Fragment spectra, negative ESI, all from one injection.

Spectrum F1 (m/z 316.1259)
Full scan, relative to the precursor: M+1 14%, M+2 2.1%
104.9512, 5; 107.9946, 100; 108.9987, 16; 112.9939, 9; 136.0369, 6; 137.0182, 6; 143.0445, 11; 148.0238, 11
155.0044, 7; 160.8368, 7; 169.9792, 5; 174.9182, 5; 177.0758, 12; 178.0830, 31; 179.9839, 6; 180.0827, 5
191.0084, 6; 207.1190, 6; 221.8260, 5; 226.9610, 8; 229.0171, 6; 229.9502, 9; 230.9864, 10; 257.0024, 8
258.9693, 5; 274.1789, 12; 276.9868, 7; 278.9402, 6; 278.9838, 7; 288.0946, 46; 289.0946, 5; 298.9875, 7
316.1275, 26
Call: Precursor loses C2H4 to 288.0946. Formula: undetermined. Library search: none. RT = 317 s Collision energy 23.

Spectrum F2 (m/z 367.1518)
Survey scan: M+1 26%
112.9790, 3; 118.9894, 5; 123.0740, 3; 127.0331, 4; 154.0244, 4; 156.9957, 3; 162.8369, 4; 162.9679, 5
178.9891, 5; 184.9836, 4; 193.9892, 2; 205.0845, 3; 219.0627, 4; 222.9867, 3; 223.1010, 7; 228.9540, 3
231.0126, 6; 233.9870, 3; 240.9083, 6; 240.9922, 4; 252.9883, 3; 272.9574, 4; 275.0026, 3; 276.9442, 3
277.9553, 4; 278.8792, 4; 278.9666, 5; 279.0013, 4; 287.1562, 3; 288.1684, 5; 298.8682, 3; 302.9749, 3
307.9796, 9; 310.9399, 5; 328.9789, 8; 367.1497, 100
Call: Tentative composition C22H23O5-. RT = 355 s Collision energy 27.

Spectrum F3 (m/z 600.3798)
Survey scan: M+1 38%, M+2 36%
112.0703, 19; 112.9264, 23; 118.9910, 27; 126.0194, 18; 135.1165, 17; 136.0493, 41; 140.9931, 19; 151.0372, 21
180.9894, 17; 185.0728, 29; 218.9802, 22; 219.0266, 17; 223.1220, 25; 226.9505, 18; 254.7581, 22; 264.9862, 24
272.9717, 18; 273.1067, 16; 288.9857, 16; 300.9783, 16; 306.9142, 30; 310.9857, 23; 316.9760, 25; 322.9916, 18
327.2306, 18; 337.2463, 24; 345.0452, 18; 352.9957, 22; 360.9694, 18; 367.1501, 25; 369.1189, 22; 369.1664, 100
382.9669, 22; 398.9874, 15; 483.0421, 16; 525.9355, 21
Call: Formula: undetermined. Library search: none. RT = 407 s Collision energy 46.

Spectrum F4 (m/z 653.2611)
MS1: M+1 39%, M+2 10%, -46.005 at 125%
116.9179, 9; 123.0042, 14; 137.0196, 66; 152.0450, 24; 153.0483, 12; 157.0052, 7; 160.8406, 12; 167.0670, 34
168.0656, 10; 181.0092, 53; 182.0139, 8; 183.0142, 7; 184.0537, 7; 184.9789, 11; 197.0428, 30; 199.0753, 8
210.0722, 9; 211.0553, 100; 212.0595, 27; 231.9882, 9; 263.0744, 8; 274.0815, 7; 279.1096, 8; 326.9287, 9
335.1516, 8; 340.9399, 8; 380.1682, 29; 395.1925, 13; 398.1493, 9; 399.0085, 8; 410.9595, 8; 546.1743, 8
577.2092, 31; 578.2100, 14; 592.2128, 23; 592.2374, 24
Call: Formula: undetermined. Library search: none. RT = 456 s Collision energy 49.8.

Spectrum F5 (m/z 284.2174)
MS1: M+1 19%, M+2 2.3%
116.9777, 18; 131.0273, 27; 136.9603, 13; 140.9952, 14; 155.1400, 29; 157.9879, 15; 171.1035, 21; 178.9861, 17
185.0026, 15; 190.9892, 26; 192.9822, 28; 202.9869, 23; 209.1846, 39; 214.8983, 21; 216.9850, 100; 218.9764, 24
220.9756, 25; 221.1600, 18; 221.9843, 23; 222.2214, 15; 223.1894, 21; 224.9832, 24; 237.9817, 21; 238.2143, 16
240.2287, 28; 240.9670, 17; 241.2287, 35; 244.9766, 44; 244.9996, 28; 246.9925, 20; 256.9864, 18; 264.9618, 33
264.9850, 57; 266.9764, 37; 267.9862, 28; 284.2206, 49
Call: Precursor loses CO2 to 240.2287, C2H5NO2 to 209.1846. Formula: undetermined. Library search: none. RT = 479 s Collision energy 20.

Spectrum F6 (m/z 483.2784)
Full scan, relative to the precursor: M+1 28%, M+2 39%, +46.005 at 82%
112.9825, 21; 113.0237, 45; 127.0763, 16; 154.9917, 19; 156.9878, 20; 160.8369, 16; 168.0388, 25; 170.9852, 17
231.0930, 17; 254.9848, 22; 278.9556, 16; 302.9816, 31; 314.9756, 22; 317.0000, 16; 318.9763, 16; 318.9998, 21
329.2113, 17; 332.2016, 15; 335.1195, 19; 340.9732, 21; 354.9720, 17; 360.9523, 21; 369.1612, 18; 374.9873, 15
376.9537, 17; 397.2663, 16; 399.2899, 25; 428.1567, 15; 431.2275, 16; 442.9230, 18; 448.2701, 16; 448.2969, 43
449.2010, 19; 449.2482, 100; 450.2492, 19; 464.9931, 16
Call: Formula: undetermined. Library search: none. RT = 486 s Collision energy 36.2.

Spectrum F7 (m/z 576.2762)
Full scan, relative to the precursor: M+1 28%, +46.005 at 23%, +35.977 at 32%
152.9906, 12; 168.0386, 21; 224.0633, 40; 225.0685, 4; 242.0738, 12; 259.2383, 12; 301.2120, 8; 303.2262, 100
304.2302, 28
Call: Tentative composition C26H49ClNNaO7P-. This ion alone may not settle the call. RT = 505 s Collision energy 44.
Assigned peaks: 301.2120: C18H30NaO2-; 303.2262: C18H32NaO2-

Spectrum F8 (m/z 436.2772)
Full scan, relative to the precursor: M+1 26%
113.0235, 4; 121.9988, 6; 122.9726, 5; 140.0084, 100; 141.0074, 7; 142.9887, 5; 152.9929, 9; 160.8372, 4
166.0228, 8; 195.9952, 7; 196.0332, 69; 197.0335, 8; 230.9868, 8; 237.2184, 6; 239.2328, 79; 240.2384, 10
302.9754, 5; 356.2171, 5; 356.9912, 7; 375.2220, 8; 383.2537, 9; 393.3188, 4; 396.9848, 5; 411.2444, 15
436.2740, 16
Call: Tentative composition C21H43NO6P-. A better scan would help confirm this. Much of the strong signal is not assigned to this ion. RT = 537 s Collision energy 32.

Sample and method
Organism: Homo sapiens
Mass spectrometer: Agilent 6550 QTOF
Study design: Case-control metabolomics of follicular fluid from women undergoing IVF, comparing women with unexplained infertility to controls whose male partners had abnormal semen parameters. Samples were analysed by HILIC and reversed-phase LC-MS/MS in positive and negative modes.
This injection: material: follicular fluid; method: RPLC negative mode; clinical group: unexplained infertility; sample source: Follicular fluid; fertility status: UI
Project: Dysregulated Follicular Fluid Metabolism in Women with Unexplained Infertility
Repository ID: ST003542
